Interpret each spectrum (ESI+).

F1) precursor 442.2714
[85.033,27] [107.049,41] [C7H7O+]
[119.047,19] [130.107,20]
[139.068,19] [147.043,55]
[148.048,19] [205.134,52] [C12H17N2O+]
[206.119,319] [C12H16NO2+] [220.133,27] [C13H18NO2+]
[223.152,22] [225.287,21]
[238.055,22] [239.131,21]
[276.206,41] [C16H26N3O+] [277.187,32]
[293.219,21] [294.187,41] [C20H24NO+]
[294.218,149] [C16H28N3O2+] [308.851,20]
[346.675,20] [354.425,32]
[364.099,24] [383.251,20]
[425.237,24] [437.160,24]
[440.250,72] [442.270,999] [precursor]
Call: Tentative composition C25H36N3O4+. This scan alone may not settle the call. RT 2.6 min.

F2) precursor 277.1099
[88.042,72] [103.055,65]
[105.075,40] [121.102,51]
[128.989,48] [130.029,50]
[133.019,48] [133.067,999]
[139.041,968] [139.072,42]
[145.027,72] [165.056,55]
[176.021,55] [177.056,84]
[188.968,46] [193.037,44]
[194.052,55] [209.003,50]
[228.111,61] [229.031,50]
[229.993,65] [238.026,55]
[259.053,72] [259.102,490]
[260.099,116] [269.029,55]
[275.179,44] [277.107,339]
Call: Low-mass fragments fit 121.102 C9H13+, 103.055 C8H7+. No formula scored well. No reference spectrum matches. RT 2.6 min.

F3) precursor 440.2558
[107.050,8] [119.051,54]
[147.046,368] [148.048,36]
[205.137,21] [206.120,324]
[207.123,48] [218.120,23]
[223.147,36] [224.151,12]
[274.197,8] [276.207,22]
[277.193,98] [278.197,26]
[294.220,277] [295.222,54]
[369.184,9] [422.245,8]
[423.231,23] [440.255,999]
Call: C25H34N3O4+; most likely C25H33N3O4 as [M+H]+. No structure assigned. RT 2.6 min.

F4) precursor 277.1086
[85.031,23] [88.052,27]
[107.050,46] [C7H7O+] [111.043,31]
[120.077,35] [121.064,29]
[133.046,22] [133.067,701]
[134.945,23] [136.079,31]
[139.040,999] [C7H7O3+] [140.045,104]
[147.083,22] [149.098,23]
[158.933,32] [159.046,21]
[160.047,22] [180.951,41]
[191.096,30] [200.077,27]
[206.116,50] [219.066,28]
[229.995,23] [259.096,460] [C15H15O4+]
[260.099,38] [272.960,25]
[277.110,105] [precursor]
Call: C15H17O5+; most likely C15H16O5 as [M+H]+. No structure assigned. This scan alone may not settle the call. RT 2.6 min.

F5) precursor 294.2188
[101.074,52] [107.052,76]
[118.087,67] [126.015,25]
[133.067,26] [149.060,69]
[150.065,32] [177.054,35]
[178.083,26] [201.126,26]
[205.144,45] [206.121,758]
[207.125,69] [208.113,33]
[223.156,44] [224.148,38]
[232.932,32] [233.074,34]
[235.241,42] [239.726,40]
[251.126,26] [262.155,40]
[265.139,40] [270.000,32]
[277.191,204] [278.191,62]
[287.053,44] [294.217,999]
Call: Tentative composition C16H28N3O2+. This scan alone may not settle the call. RT 2.6 min.

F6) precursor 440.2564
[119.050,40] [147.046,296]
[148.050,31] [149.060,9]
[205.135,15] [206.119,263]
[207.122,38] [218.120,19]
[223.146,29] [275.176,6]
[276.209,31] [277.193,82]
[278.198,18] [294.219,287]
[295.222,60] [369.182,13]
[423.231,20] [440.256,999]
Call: C25H34N3O4+; most likely C25H33N3O4 as [M+H]+. No structure assigned. RT 2.7 min.

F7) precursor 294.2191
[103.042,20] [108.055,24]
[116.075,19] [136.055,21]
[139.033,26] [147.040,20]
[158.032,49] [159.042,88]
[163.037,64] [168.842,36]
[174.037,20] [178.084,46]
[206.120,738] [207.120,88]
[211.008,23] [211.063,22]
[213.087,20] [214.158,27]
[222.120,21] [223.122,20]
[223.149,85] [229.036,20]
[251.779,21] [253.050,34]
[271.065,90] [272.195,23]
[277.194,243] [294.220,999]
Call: Tentative composition C16H28N3O2+. This scan alone may not settle the call. RT 2.7 min.

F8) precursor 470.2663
[119.052,24] [120.056,28] [C6H6N3+]
[137.062,53] [138.062,21]
[147.046,277] [177.055,17] [C10H9O3+]
[179.072,28] [C10H11O3+] [191.088,18]
[218.120,17] [235.145,23] [C13H19N2O2+]
[236.129,255] [C13H18NO3+] [237.139,40] [C16H17N2+]
[253.160,21] [C18H21O+] [267.063,16]
[271.156,17] [C14H23O5+] [299.047,20]
[306.220,39] [C22H28N+] [307.204,71]
[324.189,28] [324.231,207]
[325.233,51] [356.400,16]
[379.958,18] [399.192,26] [C22H27N2O5+]
[450.249,18] [453.237,28] [C26H33N2O5+]
[468.239,18] [470.268,999] [precursor]
Call: C26H36N3O5+; most likely C26H35N3O5 as [M+H]+. No structure assigned. RT 2.7 min.

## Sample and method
Source: Homo sapiens
Acquired on: impact
Study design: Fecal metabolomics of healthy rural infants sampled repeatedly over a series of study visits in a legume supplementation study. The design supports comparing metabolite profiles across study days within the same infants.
Clinical group: healthy
Time: day 12
Method: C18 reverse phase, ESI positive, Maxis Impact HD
Material: feces
Extract: ethanol-water (9:1)
Data set: Malawi Legume Study
